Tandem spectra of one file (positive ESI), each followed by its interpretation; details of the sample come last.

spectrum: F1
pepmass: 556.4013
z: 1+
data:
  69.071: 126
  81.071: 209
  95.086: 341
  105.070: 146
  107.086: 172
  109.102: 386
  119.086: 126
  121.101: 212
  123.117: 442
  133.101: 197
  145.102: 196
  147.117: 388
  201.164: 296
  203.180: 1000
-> Small ions: 147.117 C11H15+, 145.102 C11H13+, 123.117 C9H15+, 119.086 C9H11+, 109.102 C8H13+, 107.086 C8H11+, 105.070 C8H9+, 95.086 C7H11+, 81.071 C6H9+. Retention 455 s.

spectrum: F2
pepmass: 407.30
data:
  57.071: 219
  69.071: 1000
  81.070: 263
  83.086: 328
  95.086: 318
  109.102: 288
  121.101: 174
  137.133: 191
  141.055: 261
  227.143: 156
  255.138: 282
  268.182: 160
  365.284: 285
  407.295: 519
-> Small ions: 141.055 C7H9O3+, 137.133 C10H17+, 109.102 C8H13+, 95.086 C7H11+, 83.086 C6H11+, 81.070 C6H9+, 69.071 C5H9+. Retention 470 s.

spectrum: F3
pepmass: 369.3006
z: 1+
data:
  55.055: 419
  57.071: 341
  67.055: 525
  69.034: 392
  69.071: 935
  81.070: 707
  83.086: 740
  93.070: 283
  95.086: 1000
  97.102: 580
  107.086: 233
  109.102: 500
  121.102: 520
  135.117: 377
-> Small ions: 135.117 C10H15+, 109.102 C8H13+, 107.086 C8H11+, 97.102 C7H13+, 95.086 C7H11+, 93.070 C7H9+, 83.086 C6H11+, 81.070 C6H9+, 69.071 C5H9+, 69.034 C4H5O+. Retention 432 s.

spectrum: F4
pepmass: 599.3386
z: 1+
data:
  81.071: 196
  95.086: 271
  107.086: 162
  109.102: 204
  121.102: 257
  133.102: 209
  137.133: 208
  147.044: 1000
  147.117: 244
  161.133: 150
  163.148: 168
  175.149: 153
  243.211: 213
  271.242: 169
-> Small ions: 163.148 C12H19+, 161.133 C12H17+, 147.117 C11H15+, 137.133 C10H17+, 109.102 C8H13+, 107.086 C8H11+, 95.086 C7H11+, 81.071 C6H9+. Retention 476 s.

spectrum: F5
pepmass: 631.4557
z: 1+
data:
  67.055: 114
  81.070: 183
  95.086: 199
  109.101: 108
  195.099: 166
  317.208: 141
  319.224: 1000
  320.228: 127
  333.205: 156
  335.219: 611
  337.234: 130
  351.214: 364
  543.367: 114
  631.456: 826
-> Small ions: 109.101 C8H13+, 95.086 C7H11+, 81.070 C6H9+, 67.055 C5H7+. Retention 464 s.

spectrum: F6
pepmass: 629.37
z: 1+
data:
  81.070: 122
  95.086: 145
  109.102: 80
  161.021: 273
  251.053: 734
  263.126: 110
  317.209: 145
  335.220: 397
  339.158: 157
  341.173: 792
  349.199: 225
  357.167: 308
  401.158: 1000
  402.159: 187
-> Small ions: 109.102 C8H13+, 95.086 C7H11+, 81.070 C6H9+. Retention 470 s.

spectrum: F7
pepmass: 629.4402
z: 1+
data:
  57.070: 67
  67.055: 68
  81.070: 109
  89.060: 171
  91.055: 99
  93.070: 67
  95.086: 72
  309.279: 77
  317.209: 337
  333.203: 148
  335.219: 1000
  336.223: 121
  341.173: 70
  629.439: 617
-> Small ions: 95.086 C7H11+, 93.070 C7H9+, 91.055 C7H7+, 89.060 C4H9O2+, 81.070 C6H9+, 67.055 C5H7+, 57.070 C4H9+. Commonly read as 89.060 (polyethylene glycol unit), though other structures fit. Retention 457 s.

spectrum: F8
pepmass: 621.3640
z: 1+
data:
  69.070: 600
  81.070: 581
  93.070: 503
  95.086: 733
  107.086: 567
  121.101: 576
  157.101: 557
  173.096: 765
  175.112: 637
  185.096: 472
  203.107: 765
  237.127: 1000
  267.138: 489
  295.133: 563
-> Small ions: 157.101 C12H13+, 107.086 C8H11+, 95.086 C7H11+, 93.070 C7H9+, 81.070 C6H9+, 69.070 C5H9+. Retention 429 s.

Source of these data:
Organism: Euphorbiaceae
Instrument: Q-Exactive Plus
Preparation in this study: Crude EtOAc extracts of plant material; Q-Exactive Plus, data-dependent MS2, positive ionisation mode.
Method: Q-Exactive Plus, ddMS2, positive mode
Extract: ethyl acetate
Material: plant crude extract
Setting: New Caledonia
Study: New Caledonian Euphorbiaceae part1
Tags: euphorbiaceae, new-caledonia
